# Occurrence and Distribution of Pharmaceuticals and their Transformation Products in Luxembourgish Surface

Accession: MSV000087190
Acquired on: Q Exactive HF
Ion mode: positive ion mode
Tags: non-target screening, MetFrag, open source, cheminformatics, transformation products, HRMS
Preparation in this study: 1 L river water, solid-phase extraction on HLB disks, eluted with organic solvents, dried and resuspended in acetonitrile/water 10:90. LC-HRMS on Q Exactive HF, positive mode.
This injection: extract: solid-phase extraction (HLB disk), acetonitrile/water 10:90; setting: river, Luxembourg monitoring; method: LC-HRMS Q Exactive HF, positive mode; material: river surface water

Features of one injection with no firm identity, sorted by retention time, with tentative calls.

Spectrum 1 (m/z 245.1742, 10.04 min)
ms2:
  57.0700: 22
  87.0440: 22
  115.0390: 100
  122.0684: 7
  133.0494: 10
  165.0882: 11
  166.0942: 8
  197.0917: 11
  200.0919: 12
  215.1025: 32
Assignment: Best ion formula, uncertain: C13H25O4+.
Fragment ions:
  57.0700 C4H9+
  87.0440 C4H7O2+
  115.0390 C5H7O3+
  133.0494 C5H9O4+

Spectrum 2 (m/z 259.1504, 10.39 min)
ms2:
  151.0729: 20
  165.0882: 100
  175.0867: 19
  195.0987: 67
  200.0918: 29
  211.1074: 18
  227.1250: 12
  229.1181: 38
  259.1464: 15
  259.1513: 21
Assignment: C9H19N6O3+; most likely C9H18N6O3 as [M+H]+. No structure assigned.
Structure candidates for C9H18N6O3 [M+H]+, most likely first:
  0.17 CON(C)c1nc(N(C)OC)nc(N(C)OC)n1
  0.15 COCNc1nc(NCOC)nc(NCOC)n1
  0.11 COCNc1nc(N)nc(N(COC)COC)n1
  0.05 COCN(C)c1nc(N)nc(N(CO)COC)n1
  0.04 COCNc1nc(CN(C)O)nc(NCOC)n1
  0.48 something else
Fragment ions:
  165.0882 C6H9N6+
  195.0987 C7H11N6O+
  211.1074 C8H13N5O2+•
  227.1250 C8H15N6O2+
  229.1181 C8H15N5O3+•
  259.1513 C9H19N6O3+ precursor

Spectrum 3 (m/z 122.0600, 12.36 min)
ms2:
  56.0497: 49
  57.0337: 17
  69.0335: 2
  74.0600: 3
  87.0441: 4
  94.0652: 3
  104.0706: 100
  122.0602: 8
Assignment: C7H8NO+; most likely C7H7NO as [M+H]+. No structure assigned.
